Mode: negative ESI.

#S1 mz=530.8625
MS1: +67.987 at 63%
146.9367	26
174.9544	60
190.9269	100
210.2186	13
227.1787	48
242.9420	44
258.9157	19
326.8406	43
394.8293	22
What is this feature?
Likely inorganic or metal-containing ion. tR 363 s. CE 25.

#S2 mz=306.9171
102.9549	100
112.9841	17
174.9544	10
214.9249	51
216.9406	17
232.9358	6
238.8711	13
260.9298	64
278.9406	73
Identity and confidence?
Likely inorganic or metal-containing ion. The spectrum may be mixed. tR 364 s. CE 25.

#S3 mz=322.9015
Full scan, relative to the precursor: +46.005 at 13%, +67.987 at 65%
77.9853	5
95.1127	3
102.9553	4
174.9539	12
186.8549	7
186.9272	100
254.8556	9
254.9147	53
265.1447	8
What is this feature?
Likely inorganic or metal-containing ion. tR 365 s. CE 25.

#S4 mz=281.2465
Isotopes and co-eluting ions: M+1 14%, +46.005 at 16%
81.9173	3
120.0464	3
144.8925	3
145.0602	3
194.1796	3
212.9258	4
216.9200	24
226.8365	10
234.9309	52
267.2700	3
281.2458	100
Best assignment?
Likely inorganic or metal-containing ion. tR 365 s. CE 25.

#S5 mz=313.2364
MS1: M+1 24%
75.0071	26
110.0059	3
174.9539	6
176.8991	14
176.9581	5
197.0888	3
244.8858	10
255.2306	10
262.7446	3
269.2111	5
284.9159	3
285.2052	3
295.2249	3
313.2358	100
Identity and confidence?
Tentative composition C18H33O4-. tR 366 s. CE 25.

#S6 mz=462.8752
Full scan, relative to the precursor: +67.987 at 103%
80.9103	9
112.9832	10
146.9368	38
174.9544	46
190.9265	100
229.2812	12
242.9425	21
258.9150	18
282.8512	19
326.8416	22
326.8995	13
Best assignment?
Likely inorganic or metal-containing ion. tR 366 s. CE 25.

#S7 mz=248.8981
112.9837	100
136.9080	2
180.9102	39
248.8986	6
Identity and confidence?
Likely inorganic or metal-containing ion. The spectrum may be mixed. tR 366 s. CE 25.

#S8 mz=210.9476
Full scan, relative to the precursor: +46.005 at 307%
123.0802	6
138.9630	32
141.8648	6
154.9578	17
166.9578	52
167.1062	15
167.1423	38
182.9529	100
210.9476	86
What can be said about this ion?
Likely inorganic or metal-containing ion. tR 366 s. CE 25.

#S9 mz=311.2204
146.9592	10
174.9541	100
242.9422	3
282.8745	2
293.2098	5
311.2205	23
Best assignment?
Tentative composition C18H31O4-. Much of the strong signal is not assigned to this ion. The spectrum may be mixed. tR 366 s. CE 25.

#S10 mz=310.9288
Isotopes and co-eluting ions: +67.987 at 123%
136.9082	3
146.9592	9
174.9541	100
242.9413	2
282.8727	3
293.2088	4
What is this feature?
Likely inorganic or metal-containing ion. tR 367 s. CE 25.

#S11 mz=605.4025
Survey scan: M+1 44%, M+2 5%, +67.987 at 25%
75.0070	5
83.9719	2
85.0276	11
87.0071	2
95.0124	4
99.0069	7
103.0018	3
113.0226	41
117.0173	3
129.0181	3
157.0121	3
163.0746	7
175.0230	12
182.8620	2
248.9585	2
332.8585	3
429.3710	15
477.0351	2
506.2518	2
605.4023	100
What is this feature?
Tentative composition C35H57O8-. This scan alone may not settle the call. tR 367 s. CE 25.
Fragment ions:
m/z 605.4023 precursor
m/z 429.3710 C29H49O2-
m/z 175.0230 C6H7O6-
m/z 163.0746 C10H11O2-
m/z 157.0121 C6H5O5-
m/z 129.0181 C5H5O4-
m/z 113.0226 C5H5O3-
m/z 95.0124 C5H3O2-

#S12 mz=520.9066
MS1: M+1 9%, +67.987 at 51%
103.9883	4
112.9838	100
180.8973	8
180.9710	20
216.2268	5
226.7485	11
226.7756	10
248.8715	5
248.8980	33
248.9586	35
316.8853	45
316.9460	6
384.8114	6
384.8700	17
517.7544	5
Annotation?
Likely inorganic or metal-containing ion. tR 367 s. CE 25.

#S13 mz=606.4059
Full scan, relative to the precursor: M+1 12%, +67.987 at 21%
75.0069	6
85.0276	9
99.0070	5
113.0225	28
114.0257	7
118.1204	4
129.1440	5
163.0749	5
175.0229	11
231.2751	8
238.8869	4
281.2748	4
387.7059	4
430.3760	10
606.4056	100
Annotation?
Tentative composition C35H57O8-. What was isolated is the M+1 isotope of that ion. tR 367 s. CE 25.

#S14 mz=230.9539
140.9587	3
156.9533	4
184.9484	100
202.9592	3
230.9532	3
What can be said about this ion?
Likely inorganic or metal-containing ion. tR 368 s. CE 25.

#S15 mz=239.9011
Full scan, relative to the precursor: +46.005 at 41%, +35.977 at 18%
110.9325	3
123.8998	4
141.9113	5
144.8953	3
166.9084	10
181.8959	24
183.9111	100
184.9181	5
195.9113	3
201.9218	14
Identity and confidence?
Likely inorganic or metal-containing ion. tR 369 s. CE 25.

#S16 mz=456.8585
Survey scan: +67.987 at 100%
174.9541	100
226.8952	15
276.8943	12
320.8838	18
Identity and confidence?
Likely inorganic or metal-containing ion. tR 369 s. CE 25.

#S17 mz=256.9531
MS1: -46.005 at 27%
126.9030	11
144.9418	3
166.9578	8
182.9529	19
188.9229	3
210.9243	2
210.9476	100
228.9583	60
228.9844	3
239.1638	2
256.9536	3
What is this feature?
Likely inorganic or metal-containing ion. tR 369 s. CE 25.

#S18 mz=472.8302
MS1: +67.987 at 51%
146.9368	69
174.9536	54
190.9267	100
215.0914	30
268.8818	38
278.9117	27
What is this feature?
Likely inorganic or metal-containing ion. tR 370 s. CE 25.

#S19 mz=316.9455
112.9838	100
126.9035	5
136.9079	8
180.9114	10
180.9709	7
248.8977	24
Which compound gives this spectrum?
Likely inorganic or metal-containing ion. The spectrum may be mixed. tR 371 s. CE 25.

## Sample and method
Species: Mus musculus
Instrument: Thermo Q Exactive Plus Orbitrap
Method: negative mode, reversed phase C18
Genotype: wild type
Material: liver
Time: 16 weeks
Treatment: high-fat diet
Sample: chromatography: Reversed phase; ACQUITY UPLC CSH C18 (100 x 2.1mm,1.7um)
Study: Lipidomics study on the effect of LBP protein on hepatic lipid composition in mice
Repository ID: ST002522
